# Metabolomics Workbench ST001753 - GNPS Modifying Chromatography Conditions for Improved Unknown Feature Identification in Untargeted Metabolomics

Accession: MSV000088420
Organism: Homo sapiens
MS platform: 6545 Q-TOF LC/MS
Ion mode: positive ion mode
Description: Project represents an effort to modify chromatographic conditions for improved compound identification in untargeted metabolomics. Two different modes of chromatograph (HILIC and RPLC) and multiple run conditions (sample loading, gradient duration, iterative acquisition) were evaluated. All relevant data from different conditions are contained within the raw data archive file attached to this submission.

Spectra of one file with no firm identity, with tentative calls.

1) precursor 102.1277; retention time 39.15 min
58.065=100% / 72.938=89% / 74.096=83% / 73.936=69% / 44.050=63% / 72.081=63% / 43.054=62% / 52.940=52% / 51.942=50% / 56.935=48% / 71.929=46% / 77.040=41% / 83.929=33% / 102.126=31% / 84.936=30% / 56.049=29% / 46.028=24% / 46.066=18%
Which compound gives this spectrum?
The ion is C6H16N+. Some main peaks are unassigned, so the spectrum may be mixed.

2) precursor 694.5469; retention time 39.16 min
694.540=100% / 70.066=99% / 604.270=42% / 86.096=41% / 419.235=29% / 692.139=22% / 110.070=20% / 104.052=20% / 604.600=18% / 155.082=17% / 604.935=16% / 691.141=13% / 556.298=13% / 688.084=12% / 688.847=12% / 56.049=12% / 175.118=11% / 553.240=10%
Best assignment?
By mass alone: 86.096 C5H12N+, 70.066 C4H8N+, 56.049 C3H6N+. Possible markers: 86.096 (leucine or isoleucine immonium), 70.066 (proline immonium).

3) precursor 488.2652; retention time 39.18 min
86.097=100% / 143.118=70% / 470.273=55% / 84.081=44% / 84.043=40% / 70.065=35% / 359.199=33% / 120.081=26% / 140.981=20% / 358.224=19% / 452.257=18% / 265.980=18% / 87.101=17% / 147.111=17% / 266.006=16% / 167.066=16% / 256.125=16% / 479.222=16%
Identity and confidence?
By mass alone: 143.118 C7H15N2O+, 120.081 C8H10N+, 86.097 C5H12N+, 84.081 C5H10N+, 70.065 C4H8N+. Possible markers: 120.081 (phenylalanine immonium), 86.097 (leucine or isoleucine immonium), 84.081 (lysine or pipecolate immonium).

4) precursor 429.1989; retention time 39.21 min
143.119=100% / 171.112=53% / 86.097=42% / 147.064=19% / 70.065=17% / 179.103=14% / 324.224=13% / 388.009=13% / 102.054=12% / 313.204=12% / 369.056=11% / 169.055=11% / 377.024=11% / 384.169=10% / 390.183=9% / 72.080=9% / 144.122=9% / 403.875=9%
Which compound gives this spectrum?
By mass alone: 143.119 C7H15N2O+, 102.054 C4H8NO2+, 86.097 C5H12N+, 72.080 C4H10N+, 70.065 C4H8N+. Possible markers: 86.097 (leucine or isoleucine immonium), 70.065 (proline immonium).

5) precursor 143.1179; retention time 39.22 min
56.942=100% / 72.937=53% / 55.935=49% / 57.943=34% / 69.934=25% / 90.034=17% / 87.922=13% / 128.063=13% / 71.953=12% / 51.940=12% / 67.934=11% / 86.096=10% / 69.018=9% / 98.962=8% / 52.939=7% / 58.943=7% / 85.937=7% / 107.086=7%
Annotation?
By mass alone: 86.096 C5H12N+.

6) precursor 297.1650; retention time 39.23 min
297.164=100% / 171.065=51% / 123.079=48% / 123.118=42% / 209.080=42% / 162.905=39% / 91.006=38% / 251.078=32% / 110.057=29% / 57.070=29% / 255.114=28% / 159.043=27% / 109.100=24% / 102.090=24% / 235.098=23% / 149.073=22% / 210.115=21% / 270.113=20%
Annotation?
By mass alone: 57.070 C4H9+.

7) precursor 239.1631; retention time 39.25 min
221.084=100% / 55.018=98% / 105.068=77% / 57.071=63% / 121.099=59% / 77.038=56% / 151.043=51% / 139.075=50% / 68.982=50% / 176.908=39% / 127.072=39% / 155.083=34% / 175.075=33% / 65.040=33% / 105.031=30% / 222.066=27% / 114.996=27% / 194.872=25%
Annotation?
Ion formula probably C14H23O3+. Some main peaks are unassigned, so the spectrum may be mixed.

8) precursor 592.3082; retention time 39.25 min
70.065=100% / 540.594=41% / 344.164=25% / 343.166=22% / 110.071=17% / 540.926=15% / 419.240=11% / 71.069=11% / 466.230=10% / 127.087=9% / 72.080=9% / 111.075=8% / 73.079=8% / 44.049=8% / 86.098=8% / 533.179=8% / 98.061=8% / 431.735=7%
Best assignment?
By mass alone: 127.087 C6H11N2O+, 110.071 C5H8N3+, 72.080 C4H10N+, 70.065 C4H8N+, 44.049 C2H6N+. Possible markers: 110.071 (histidine immonium), 70.065 (proline immonium).

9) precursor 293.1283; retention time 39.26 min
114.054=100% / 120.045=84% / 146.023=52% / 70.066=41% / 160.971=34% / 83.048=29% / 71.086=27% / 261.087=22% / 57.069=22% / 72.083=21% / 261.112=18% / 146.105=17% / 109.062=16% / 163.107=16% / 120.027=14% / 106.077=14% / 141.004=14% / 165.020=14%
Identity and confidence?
By mass alone: 163.107 C6H15N2O3+, 71.086 C5H11+, 57.069 C4H9+.

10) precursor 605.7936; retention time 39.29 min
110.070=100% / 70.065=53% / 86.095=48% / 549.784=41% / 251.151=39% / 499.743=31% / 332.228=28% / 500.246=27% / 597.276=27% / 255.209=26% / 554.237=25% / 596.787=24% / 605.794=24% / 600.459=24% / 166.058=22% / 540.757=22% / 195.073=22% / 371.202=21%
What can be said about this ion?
By mass alone: 70.065 C4H8N+. Possible markers: 70.065 (proline immonium).

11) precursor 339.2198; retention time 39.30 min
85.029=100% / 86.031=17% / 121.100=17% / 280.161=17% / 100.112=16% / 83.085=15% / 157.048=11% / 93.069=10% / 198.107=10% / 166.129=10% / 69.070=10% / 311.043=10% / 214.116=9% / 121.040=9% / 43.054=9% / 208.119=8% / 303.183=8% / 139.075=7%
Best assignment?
By mass alone: 121.100 C9H13+, 100.112 C6H14N+, 93.069 C7H9+, 85.029 C4H5O2+, 83.085 C6H11+, 69.070 C5H9+, 43.054 C3H7+.

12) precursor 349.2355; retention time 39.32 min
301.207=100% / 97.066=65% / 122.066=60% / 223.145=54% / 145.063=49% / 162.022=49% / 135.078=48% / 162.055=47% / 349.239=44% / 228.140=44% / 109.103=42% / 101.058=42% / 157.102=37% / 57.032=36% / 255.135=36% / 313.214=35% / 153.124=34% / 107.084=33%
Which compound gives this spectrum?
Ion formula probably C21H33O4+. A better scan would help confirm this. Some main peaks are unassigned, so the spectrum may be mixed.

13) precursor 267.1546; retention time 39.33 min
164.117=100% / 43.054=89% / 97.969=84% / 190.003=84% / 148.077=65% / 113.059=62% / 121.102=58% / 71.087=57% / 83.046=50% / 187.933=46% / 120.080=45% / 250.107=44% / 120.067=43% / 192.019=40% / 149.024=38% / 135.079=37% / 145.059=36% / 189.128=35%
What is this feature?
By mass alone: 43.054 C3H7+.

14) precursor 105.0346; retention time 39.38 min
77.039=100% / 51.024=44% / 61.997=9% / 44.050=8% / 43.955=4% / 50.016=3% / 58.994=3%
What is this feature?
By mass alone: 77.039 C6H5+, 51.024 C4H3+.

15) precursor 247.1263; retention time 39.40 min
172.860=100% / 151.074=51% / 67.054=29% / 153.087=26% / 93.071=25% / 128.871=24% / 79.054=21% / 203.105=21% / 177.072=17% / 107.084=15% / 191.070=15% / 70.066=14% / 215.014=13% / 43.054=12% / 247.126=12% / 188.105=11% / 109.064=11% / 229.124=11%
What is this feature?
By mass alone: 79.054 C6H7+, 67.054 C5H7+, 43.054 C3H7+.

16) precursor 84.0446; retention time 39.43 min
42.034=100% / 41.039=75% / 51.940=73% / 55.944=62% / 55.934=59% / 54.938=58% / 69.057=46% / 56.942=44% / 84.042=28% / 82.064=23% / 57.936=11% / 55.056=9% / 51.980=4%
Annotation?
Precursor loses C2H2O to 42.034, HNCO to 41.039. By mass alone: 42.034 C2H4N+, 41.039 C3H5+.

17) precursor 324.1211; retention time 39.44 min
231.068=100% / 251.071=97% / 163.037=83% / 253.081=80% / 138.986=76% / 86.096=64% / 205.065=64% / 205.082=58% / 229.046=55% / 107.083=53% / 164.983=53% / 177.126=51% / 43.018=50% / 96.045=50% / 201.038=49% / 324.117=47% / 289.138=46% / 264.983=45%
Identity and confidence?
Ranked ion formulas (unconfirmed): C11H22N3O6S+ (61% of fragment height). By mass alone: 96.045 C5H6NO+, 86.096 C5H12N+, 43.018 C2H3O+. Possible markers: 86.096 (leucine or isoleucine immonium).

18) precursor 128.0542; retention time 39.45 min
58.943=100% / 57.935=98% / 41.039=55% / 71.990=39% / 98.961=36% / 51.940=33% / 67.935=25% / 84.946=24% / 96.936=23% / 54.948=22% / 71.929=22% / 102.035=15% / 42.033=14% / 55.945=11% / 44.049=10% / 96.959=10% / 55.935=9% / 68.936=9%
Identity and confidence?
By mass alone: 44.049 C2H6N+, 42.033 C2H4N+, 41.039 C3H5+.

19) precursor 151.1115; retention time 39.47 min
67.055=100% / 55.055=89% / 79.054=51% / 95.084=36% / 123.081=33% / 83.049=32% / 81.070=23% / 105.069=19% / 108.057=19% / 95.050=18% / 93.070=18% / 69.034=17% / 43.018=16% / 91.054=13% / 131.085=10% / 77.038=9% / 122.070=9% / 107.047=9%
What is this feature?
C10H15O+; most likely C10H14O as [M+H]+. No structure assigned. (p = 0.85).
Peak formulas, by exact mass: 43.018: C2H3O+; 55.055: C4H7+ (C6H8O lost); 67.055: C5H7+ (C5H8O lost); 69.034: C4H5O+ (C6H10 lost); 77.038: C6H5+ (C4H10O lost); 79.054: C6H7+ (C4H8O lost); 81.070: C6H9+ (C4H6O lost); 83.049: C5H7O+ (C5H8 lost); 91.054: C7H7+ (C3H8O lost); 93.070: C7H9+ (C3H6O lost); 95.050: C6H7O+ (C4H8 lost); 95.084: C7H11+ (C3H4O lost); 105.069: C8H9+ (C2H6O lost); 108.057: C7H8O+•; 123.081: C8H11O+ (C2H4 lost)

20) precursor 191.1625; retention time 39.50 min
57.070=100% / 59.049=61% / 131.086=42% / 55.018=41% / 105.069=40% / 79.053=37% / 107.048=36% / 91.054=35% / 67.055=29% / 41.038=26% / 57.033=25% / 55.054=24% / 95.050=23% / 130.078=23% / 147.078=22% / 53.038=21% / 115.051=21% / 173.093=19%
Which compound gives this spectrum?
Ion formula probably C10H23O3+. The call may need more than this one scan.

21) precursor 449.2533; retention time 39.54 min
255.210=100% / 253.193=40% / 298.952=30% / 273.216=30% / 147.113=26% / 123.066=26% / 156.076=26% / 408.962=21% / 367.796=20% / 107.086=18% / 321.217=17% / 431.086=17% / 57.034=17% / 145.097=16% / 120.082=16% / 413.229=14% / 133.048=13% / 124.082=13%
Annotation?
By mass alone: 156.076 C6H10N3O2+, 145.097 C6H13N2O2+, 107.086 C8H11+.

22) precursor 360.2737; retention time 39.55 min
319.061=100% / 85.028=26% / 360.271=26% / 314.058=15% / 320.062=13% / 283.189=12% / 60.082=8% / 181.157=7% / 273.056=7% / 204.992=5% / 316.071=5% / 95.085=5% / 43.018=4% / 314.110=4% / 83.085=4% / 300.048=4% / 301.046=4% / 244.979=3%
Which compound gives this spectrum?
The ion is C19H38NO5+. Some main peaks are unassigned, so the spectrum may be mixed.

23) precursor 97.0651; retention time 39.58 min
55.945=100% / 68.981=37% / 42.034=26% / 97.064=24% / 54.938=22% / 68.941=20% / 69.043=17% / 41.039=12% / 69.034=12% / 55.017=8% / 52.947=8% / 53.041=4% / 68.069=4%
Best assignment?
Precursor loses C2H4 to 69.034. By mass alone: 69.034 C4H5O+, 42.034 C2H4N+, 41.039 C3H5+.

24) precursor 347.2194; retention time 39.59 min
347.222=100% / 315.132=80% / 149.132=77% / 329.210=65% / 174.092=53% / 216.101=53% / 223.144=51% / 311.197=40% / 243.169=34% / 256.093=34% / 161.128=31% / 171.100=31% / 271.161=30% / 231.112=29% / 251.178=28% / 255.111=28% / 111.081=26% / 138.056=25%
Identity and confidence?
Precursor loses H2O to 329.210. By mass alone: 149.132 C11H17+.

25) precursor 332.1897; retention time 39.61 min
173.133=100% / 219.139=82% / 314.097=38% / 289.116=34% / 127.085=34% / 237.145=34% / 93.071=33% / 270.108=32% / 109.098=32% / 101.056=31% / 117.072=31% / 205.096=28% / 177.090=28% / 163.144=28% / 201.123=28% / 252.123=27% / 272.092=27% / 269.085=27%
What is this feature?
By mass alone: 173.133 C13H17+.
